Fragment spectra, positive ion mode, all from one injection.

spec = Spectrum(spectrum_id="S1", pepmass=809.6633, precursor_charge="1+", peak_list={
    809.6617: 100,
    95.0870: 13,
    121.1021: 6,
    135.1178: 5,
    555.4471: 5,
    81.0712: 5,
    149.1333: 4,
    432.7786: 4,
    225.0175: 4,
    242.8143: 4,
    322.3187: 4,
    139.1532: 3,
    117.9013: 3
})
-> Ion formula probably C50H90NaO6+. This scan alone may not settle the call. Elutes at 7.7 min.

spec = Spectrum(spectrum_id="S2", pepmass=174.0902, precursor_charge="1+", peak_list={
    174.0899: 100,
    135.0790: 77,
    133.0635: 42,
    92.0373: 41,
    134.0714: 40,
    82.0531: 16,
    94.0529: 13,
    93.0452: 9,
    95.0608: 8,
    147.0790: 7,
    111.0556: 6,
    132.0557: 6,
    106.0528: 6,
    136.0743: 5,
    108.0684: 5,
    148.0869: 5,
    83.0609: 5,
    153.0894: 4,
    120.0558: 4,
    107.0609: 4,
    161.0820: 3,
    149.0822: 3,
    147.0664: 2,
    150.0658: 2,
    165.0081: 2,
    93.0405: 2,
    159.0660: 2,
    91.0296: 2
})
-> By mass alone: 134.0714 C7H8N3+, 132.0557 C7H6N3+. No confident formula. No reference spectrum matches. Elutes at 7.6 min.

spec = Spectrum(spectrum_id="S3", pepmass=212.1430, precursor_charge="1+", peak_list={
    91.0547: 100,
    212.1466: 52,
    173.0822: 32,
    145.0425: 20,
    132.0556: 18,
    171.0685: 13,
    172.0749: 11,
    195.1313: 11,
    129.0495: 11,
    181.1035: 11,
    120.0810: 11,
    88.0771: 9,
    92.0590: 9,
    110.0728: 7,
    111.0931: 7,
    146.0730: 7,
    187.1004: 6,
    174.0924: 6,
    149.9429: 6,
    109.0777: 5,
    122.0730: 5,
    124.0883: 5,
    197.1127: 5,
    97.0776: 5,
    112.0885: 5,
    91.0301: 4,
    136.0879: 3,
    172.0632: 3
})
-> By mass alone: 120.0810 C8H10N+, 91.0547 C7H7+. No confident formula. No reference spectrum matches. Elutes at 7.6 min.

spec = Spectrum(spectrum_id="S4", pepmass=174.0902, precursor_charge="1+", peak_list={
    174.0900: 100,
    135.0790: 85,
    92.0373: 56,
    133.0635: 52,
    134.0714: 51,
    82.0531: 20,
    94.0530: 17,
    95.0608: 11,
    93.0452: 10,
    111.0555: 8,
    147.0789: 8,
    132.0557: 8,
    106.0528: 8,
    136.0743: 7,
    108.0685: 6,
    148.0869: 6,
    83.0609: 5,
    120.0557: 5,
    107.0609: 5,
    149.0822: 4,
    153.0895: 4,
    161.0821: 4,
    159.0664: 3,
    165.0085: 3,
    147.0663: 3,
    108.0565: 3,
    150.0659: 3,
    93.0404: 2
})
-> By mass alone: 134.0714 C7H8N3+, 132.0557 C7H6N3+, 120.0557 C6H6N3+, 107.0609 C6H7N2+. No confident formula. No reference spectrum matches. Elutes at 7.7 min.

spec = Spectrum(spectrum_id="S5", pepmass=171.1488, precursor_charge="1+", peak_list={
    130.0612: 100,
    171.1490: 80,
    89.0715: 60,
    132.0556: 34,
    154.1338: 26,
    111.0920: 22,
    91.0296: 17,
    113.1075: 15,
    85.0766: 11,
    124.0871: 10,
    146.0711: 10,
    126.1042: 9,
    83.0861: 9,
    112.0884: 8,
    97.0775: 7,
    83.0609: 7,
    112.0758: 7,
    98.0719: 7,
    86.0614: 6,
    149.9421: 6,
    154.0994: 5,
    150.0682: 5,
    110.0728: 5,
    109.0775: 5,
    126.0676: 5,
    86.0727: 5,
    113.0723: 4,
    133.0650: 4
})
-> Ion formula probably C9H19N2O+. This spectrum alone may not be enough to confirm it. Elutes at 7.6 min.

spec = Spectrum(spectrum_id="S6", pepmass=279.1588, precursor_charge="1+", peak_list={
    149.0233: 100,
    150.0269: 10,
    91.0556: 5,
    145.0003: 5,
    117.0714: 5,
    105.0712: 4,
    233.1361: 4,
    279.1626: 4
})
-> Ion C16H23O4+, likely [M+H]+ of C16H22O4; structure open. This scan alone may not settle the call. (p = 0.84). Elutes at 7.7 min.
Peak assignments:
m/z 149.0233 C8H5O3+
m/z 279.1626 C16H23O4+ precursor
Ranked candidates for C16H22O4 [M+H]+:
Dibutyl phthalate, CCCCOC(=O)c1ccccc1C(=O)OCCCC (0.30)
Diisobutyl phthalate, CC(C)COC(=O)c1ccccc1C(=O)OCC(C)C (0.08)
Octyl hydrogen phthalate, CCCCCCCCOC(=O)c1ccccc1C(=O)O (0.08)
2-O-butan-2-yl 1-O-butyl benzene-1,2-dicarboxylate, CCCCOC(=O)c1ccccc1C(=O)OC(C)CC (0.04)
Butyl isobutyl phthalate, CCCCOC(=O)c1ccccc1C(=O)OCC(C)C (0.03)
none of these (0.47)

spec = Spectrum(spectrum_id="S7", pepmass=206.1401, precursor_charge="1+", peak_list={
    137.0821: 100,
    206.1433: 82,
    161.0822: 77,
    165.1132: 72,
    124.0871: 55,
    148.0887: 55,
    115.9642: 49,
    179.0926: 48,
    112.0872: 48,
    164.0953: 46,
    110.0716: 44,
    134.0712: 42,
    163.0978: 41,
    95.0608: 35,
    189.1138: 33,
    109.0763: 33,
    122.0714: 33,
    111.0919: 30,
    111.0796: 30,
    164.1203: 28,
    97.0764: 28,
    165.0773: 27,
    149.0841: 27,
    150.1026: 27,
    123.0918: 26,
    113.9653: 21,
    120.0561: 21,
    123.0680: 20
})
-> Mass differences fit NH3 to 189.1138, C2H7N to 161.0822. Ranked ion formulas (unconfirmed): C10H16N5+ (score 0.87, explains 75%). If C10H16N5+: main product ions: 189.1138 C10H13N4+, 165.1132 C8H13N4+, 163.0978 C8H11N4+, 161.0822 C8H9N4+, 150.1026 C8H12N3+, 137.0821 C6H9N4+, 134.0712 C7H8N3+, 124.0871 C6H10N3+, 123.0918 C7H11N2+, 122.0714 C6H8N3+, 120.0561 C6H6N3+, 112.0872 C5H10N3+, 111.0919 C6H11N2+, 110.0716 C5H8N3+, 109.0763 C6H9N2+, 97.0764 C5H9N2+, 95.0608 C5H7N2+. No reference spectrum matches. Elutes at 7.6 min.

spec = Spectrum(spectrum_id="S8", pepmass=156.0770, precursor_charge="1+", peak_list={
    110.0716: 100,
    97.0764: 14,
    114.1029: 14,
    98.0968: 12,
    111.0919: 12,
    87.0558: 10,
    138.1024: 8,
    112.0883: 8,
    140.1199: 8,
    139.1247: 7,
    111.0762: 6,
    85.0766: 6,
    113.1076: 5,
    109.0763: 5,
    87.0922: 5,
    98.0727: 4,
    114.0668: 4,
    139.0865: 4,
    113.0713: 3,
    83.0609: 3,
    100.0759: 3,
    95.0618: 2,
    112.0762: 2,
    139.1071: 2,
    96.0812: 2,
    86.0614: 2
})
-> Tentatively histidine, NC(Cc1c[nH]cn1)C(=O)O (C6H9N3O2, [M+H]+). (p = 0.54). Elutes at 7.7 min.
Peak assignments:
m/z 85.0766 C4H9N2+ loss of C2HNO2
m/z 87.0558 C3H7N2O+ loss of C3H3NO
m/z 97.0764 C5H9N2+ loss of CHNO2
m/z 110.0716 C5H8N3+ loss of CH2O2
m/z 114.0668 C4H8N3O+ loss of C2H2O
Ranked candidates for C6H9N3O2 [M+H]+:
histidine, NC(Cc1c[nH]cn1)C(=O)O (0.54)
none of these (0.46)

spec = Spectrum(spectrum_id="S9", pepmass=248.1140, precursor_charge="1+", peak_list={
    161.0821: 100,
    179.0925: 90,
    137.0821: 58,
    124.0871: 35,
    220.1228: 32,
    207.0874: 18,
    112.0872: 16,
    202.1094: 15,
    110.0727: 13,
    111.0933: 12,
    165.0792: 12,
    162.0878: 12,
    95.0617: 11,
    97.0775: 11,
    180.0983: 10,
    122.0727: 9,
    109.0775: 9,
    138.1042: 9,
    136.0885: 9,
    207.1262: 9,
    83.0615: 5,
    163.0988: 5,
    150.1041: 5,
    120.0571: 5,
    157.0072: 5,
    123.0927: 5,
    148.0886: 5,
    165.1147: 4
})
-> Mass differences fit CH2O2 to 202.1094. Ranked ion formulas (unconfirmed): C11H14N5O2+ (score 0.85, explains 68%). If right, neutral C11H13N5O2, [M+H]+. If C11H14N5O2+: main product ions: 207.0874 C9H11N4O2+, 202.1094 C10H12N5+, 179.0925 C8H11N4O+, 165.1147 C8H13N4+, 163.0988 C8H11N4+, 161.0821 C8H9N4+, 137.0821 C6H9N4+, 124.0871 C6H10N3+, 123.0927 C7H11N2+, 112.0872 C5H10N3+, 83.0615 C4H7N2+. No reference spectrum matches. Elutes at 7.7 min.

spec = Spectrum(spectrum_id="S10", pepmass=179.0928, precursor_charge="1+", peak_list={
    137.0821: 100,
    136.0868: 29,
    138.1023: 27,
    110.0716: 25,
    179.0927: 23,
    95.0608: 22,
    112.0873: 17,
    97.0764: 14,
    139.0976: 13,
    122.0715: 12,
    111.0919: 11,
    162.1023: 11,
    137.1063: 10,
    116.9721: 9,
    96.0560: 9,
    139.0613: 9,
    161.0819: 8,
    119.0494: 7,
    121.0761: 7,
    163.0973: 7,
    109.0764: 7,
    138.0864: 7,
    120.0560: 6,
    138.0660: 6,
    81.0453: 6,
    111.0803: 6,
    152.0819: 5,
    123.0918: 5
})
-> Ion formula probably C8H11N4O+. (p = 0.88). Elutes at 7.6 min.
Peak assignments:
m/z 81.0453 C4H5N2+ loss of C4H6N2O
m/z 95.0608 C5H7N2+ loss of C3H4N2O
m/z 96.0560 C4H6N3+ loss of C4H5NO
m/z 97.0764 C5H9N2+ loss of C3H2N2O
m/z 109.0764 C6H9N2+ loss of C2H2N2O
m/z 110.0716 C5H8N3+ loss of C3H3NO
m/z 111.0919 C6H11N2+ loss of C2N2O
m/z 112.0873 C5H10N3+ loss of C3HNO
m/z 120.0560 C6H6N3+ loss of C2H5NO
m/z 121.0761 C7H9N2+ loss of CH2N2O
m/z 122.0715 C6H8N3+ loss of C2H3NO
m/z 123.0918 C7H11N2+ loss of CN2O
m/z 136.0868 C7H10N3+ loss of HNCO
m/z 137.0821 C6H9N4+ loss of C2H2O
m/z 138.0660 C6H8N3O+ loss of C2H3N
m/z 139.0613 C5H7N4O+ loss of C3H4
m/z 152.0819 C7H10N3O+ loss of HCN
m/z 161.0819 C8H9N4+ loss of H2O
m/z 179.0927 C8H11N4O+ precursor

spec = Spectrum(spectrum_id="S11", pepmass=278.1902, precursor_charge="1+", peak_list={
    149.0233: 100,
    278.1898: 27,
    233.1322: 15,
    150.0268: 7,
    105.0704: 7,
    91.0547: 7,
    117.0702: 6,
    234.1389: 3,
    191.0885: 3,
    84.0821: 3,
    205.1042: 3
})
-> The ion is C20H24N+. Some main peaks are unassigned, so the spectrum may be mixed. Elutes at 7.7 min.

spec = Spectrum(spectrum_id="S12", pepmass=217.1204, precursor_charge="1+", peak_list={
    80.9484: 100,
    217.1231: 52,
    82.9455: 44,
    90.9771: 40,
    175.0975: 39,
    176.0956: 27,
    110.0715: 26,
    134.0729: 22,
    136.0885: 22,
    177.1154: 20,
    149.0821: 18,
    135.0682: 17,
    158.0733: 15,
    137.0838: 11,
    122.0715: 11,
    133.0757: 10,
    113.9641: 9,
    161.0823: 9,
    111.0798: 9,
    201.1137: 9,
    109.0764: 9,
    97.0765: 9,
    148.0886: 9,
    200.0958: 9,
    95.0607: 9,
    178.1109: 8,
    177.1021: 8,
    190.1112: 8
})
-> By mass alone: 161.0823 C8H9N4+, 122.0715 C6H8N3+, 110.0715 C5H8N3+, 109.0764 C6H9N2+, 97.0765 C5H9N2+, 95.0607 C5H7N2+. No confident formula. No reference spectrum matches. Elutes at 7.7 min.

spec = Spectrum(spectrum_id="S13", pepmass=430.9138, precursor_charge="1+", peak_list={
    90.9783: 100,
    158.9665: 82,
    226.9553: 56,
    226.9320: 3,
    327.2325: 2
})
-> Probably not a sample metabolite as such: salt cluster ion, C6H6O12Na7+. (p = 0.84). Elutes at 7.7 min.

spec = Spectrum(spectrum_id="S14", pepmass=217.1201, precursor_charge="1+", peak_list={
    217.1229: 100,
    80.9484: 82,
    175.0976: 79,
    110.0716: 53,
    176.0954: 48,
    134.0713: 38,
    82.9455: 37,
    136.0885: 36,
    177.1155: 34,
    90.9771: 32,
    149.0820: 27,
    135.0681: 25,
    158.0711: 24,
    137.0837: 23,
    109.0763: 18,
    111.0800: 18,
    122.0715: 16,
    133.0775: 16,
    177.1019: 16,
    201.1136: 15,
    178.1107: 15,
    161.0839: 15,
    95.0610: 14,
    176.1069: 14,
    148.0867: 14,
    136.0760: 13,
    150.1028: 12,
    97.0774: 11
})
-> By mass alone: 158.0711 C9H8N3+, 150.1028 C8H12N3+, 148.0867 C8H10N3+, 134.0713 C7H8N3+, 122.0715 C6H8N3+, 110.0716 C5H8N3+, 109.0763 C6H9N2+, 95.0610 C5H7N2+. No confident formula. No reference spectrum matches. Elutes at 7.6 min.

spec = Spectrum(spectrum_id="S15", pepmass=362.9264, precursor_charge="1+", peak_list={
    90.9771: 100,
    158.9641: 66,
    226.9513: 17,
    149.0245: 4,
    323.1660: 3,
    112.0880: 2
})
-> Probably not a sample metabolite as such: salt cluster ion, C5H5O10Na6+. (p = 0.94). Elutes at 7.6 min.

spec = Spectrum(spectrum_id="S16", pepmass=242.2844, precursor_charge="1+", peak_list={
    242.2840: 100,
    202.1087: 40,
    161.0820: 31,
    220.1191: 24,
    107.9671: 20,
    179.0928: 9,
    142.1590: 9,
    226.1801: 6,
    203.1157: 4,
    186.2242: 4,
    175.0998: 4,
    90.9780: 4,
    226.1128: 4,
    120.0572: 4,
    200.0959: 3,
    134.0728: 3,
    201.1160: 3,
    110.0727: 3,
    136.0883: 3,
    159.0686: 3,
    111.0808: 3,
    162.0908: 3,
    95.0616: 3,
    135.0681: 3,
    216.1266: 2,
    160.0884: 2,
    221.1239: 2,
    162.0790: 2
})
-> Ion formula probably C16H36N+. Some main peaks are unassigned, so the spectrum may be mixed. Elutes at 7.6 min.

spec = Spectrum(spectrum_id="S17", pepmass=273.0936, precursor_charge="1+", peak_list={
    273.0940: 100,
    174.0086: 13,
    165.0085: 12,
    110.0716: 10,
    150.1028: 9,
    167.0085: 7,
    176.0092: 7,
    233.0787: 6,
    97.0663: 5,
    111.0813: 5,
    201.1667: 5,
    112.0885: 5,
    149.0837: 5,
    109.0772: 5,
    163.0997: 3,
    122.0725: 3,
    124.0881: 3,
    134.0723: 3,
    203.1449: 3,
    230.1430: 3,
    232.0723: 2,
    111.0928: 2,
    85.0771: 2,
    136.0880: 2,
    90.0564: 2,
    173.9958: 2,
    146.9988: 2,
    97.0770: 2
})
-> By mass alone: 111.0813 C7H11O+. No confident formula. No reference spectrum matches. Elutes at 7.6 min.

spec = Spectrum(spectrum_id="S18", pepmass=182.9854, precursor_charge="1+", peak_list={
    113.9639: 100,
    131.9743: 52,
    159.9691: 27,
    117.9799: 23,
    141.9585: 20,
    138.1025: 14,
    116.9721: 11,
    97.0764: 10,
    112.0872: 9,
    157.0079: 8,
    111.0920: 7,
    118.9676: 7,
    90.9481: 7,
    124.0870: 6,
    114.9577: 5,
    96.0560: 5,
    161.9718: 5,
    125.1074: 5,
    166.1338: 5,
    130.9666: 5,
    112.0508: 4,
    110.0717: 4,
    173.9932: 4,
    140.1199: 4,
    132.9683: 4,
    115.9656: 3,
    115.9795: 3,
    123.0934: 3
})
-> Likely inorganic or metal-containing ion. (p = 0.80). Elutes at 7.7 min.

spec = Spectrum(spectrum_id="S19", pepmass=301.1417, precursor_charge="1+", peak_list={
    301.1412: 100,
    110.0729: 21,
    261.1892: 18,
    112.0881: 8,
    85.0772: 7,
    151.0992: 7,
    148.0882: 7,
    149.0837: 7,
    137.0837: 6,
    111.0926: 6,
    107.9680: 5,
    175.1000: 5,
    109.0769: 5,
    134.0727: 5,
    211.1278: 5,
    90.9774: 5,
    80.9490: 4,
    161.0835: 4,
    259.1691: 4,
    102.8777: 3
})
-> Ion formula probably C16H22NaO4+. This ion alone may not settle the call. Elutes at 7.6 min.

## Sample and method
Sample origin: Homo sapiens
Instrument: Q Exactive
Preparation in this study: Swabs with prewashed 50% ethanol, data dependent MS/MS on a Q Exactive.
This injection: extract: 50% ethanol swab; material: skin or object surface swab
Project: MS Group 4 Person 4.1 through 4.4
